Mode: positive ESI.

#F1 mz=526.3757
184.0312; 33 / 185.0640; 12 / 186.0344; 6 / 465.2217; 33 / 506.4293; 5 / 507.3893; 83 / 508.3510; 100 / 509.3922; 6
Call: The ion is C26H55NO7P+. The selected precursor is its M+2 isotope peak. Retention time: 9.1 min.

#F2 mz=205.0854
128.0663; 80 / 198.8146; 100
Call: Tentative composition C12H13O3+. This scan alone may not settle the call. Retention time: 9.0 min.

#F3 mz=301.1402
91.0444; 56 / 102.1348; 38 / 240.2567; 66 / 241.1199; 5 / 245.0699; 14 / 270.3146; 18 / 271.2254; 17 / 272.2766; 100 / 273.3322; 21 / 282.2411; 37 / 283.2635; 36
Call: The ion is C16H22NaO4+. Another ion of the same compound would help confirm this. Retention time: 9.1 min.

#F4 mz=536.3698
104.1068; 20 C5H14NO+ / 198.0889; 100 C6H17NO4P+ / 339.2892; 11 C21H39O3+ / 536.3705; 46 precursor
Call: Probably LPC 19:1 or its isomer PC O-19:1, C27H54NO7P, as [M+H]+. Retention time: 8.9 min.

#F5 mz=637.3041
337.0238; 7 C11H15O8P2+ / 393.0865; 18 C15H23O8P2+ / 469.1180; 5 C21H27O8P2+ / 525.1804; 41 C25H35O8P2+ / 526.1838; 4 / 581.2426; 100 C29H43O8P2+ loss of C4H8 / 582.2462; 12 / 637.3058; 13 precursor
Call: Tentative composition C33H51O8P2+. Retention time: 7.8 min.
Chance of each structure for C33H50O8P2 [M+H]+: CC(C)(C)c1ccc(OP2(=O)OCC3(CO2)COP(=O)(Oc2ccc(C(C)(C)C)cc2C(C)(C)C)OC3)c(C(C)(C)C)c1, p=0.47 | none of these, p=0.53

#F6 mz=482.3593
104.1067; 100 C5H14NO+ / 124.9997; 4 C2H6O4P+ / 184.0733; 22 C5H15NO4P+ / 482.3598; 65 precursor
Call: Probably LPC O-16:0, C24H52NO6P, as [M+H]+. Retention time: 8.1 min.

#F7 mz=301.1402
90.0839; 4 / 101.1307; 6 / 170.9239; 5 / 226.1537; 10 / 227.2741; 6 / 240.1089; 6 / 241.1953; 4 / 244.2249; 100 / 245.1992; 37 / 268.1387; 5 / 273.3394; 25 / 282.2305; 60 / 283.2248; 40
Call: Tentative composition C16H22NaO4+. Another ion of the same compound would help confirm this. Retention time: 7.9 min.

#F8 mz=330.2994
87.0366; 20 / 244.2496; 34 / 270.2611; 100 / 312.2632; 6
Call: The ion is C19H40NO3+. This scan alone may not settle the call. Some main peaks are unassigned, so the spectrum may be mixed. Retention time: 8.7 min.

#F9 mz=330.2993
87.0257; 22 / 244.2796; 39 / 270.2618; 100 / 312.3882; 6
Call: The ion is C19H40NO3+. This scan alone may not settle the call. Some main peaks are unassigned, so the spectrum may be mixed. Retention time: 9.2 min.

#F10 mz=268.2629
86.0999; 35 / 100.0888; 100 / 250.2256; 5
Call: Tentative composition C17H34NO+. This scan alone may not settle the call. Retention time: 9.3 min.

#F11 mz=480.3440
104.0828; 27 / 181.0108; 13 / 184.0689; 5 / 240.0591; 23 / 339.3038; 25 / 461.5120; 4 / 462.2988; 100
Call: Tentative composition C24H51NO6P+. This scan alone may not settle the call. Retention time: 8.1 min.

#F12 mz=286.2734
100.0754; 12 C5H10NO+ / 118.0861; 3 C5H12NO2+ / 268.2634; 71 C17H34NO+ loss of H2O / 286.2737; 100 precursor
Call: Likely formula C17H35NO2 ([M+H]+, ion C17H36NO2+). Retention time: 8.2 min.

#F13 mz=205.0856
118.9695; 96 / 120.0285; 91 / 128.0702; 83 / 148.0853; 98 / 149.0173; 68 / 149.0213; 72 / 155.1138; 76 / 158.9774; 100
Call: The ion is C12H13O3+. This scan alone may not settle the call. Retention time: 7.9 min.

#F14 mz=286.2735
268.2636; 96 C17H34NO+ loss of H2O / 286.2740; 100 precursor
Call: Tentatively the lipid SPB 17:1;O2 (C17H35NO2, [M+H]+). Retention time: 9.2 min.

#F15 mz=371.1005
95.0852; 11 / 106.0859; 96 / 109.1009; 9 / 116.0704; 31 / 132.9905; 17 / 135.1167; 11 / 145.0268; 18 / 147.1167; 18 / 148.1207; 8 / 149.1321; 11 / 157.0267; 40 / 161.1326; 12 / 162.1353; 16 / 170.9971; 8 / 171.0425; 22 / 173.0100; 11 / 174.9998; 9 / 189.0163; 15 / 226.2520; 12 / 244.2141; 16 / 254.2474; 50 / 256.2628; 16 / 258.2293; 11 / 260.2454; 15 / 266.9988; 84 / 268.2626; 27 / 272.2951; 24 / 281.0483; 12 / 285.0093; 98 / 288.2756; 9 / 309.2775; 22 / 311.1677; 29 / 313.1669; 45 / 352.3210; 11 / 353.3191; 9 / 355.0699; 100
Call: By mass alone: 161.1326 C12H17+, 149.1321 C11H17+, 147.1167 C11H15+, 135.1167 C10H15+, 116.0704 C5H10NO2+, 109.1009 C8H13+, 106.0859 C4H12NO2+, 95.0852 C7H11+. Retention time: 8.7 min.

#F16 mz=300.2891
272.2948; 48 C17H38NO+ loss of CO / 282.2791; 20 C18H36NO+ loss of H2O / 300.2892; 100 precursor
Call: Likely formula C18H37NO2 ([M+H]+, ion C18H38NO2+). Retention time: 8.8 min.

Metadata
Organism or sample type: Homo sapiens
Method: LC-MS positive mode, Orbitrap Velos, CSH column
Material: plasma
Extract: modified Folch chloroform/methanol
Title: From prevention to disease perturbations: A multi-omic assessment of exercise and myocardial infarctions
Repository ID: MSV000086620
